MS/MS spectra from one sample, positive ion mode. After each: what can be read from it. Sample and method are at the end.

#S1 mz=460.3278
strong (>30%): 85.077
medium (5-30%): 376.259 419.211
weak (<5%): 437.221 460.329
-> Fragments with one fitting formula: 85.077 C4H9N2+. Formula candidates: C25H42N5O3+ (70% of fragment height). CE 27.5.

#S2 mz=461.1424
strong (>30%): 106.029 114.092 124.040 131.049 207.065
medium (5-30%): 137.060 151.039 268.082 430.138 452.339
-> Fragments with one fitting formula: 137.060 C8H9O2+, 124.040 C6H6NO2+, 114.092 C6H12NO+. Formula candidates: C17H26N4O9P+ (78% of fragment height). CE 27.5.

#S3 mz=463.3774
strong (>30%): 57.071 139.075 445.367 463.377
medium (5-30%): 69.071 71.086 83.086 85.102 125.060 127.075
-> Likely formula C29H50O4 ([M+H]+, ion C29H51O4+). Estimated probability 0.86. CE 27.5.
Ranked candidates for C29H50O4 [M+H]+: 0.15 Alpha-Tocospiro A, CC(=O)C1(O)C(C)=C(C)C(=O)C12CCC(C)(CCCC(C)CCCC(C)CCCC(C)C)O2 | 0.09 CC(=O)C12OC(C)(CCCC(C)CCCC(C)CCCC(C)C)CCC1(O)C(=O)C(C)=C2C | 0.05 CC1=C(CCC(C)(O)CCCC(C)CCCC(C)CCCC(C)C)C(=O)C2(C)OC2(C)C1=O | 0.04 CC1=C(C)C(=O)C2(C)OC(C)(CCCC(C)CCCC(C)CCCC(C)C)CCC2(O)C1=O | 0.04 CC1=C(C)C(=O)C2(CCC(C)(O)CCCC(C)CCCC(C)CCCC(C)C)OC2(C)C1=O | 0.63 something else
Assigned peaks: 57.071 = C4H9+ | 69.071 = C5H9+ | 71.086 = C5H11+ | 83.086 = C6H11+ | 85.102 = C6H13+ | 125.060 = C7H9O2+ | 127.075 = C7H11O2+ | 139.075 = C8H11O2+ | 445.367 = C29H49O3+ (loss of H2O) | 463.377 = C29H51O4+ (precursor)

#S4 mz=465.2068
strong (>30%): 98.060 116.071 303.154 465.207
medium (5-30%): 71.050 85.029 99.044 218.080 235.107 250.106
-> Tentatively COC1=C(NC(CCC(N)=O)COC2OC(CO)C(O)C(O)C2O)CC(O)(CO)CC1=O or a related isomer (C19H32N2O11, [M+H]+). Estimated probability 0.51. CE 27.5.
Ranked candidates for C19H32N2O11 [M+H]+: 0.26 COC1=C(NC(CCC(N)=O)COC2OC(CO)C(O)C(O)C2O)CC(O)(CO)CC1=O | 0.13 COC1=C(NC(CCC(N)=O)COC2C(CO)OC(O)C(O)C2O)CC(O)(CO)CC1=O | 0.61 something else
Assigned peaks: 71.050 = C4H7O+ | 85.029 = C4H5O2+ | 98.060 = C5H8NO+ | 99.044 = C5H7O2+ | 116.071 = C5H10NO2+ | 218.080 = C12H12NO3+ | 303.154 = C13H23N2O6+ | 465.207 = C19H33N2O11+ (precursor)

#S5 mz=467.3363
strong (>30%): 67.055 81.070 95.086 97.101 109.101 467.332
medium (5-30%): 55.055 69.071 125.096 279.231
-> Fragments with one fitting formula: 125.096 C8H13O+, 109.101 C8H13+, 97.101 C7H13+, 95.086 C7H11+, 81.070 C6H9+, 69.071 C5H9+, 55.055 C4H7+. CE 27.5.

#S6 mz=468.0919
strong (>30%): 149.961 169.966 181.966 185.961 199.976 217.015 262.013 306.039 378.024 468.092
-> Precursor loses C6H10O5 to 306.039. Formula candidates: C15H22N3O12S+ (83% of fragment height). CE 27.5.

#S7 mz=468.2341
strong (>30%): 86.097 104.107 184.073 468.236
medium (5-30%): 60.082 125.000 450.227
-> A weak lead: LPC 12:2;O2, C20H38NO9P, [M+H]+. Estimated probability 0.76. CE 27.5.
Assigned peaks: 60.082 = C3H10N+ | 86.097 = C5H12N+ | 104.107 = C5H14NO+ | 125.000 = C2H6O4P+ | 184.073 = C5H15NO4P+ | 450.227 = C20H37NO8P+ (loss of H2O) | 468.236 = C20H39NO9P+ (precursor)

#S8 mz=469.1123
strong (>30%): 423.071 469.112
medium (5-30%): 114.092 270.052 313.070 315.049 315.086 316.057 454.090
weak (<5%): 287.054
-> Likely formula C24H20O10 ([M+H]+, ion C24H21O10+). Estimated probability 0.86. CE 27.5.
Assigned peaks: 270.052 = C15H10O5+• | 287.054 = C15H11O6+ | 313.070 = C17H13O6+ | 315.049 = C16H11O7+ | 315.086 = C17H15O6+ | 316.057 = C16H12O7+• | 423.071 = C22H15O9+ (loss of C2H6O) | 454.090 = C23H18O10+• | 469.112 = C24H21O10+ (precursor)

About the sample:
Study organism: Oryza sativa
Instrument: Q Exactive
Title: Reference metabolome of Oryza sativa, several tissues, redundant spectra removed
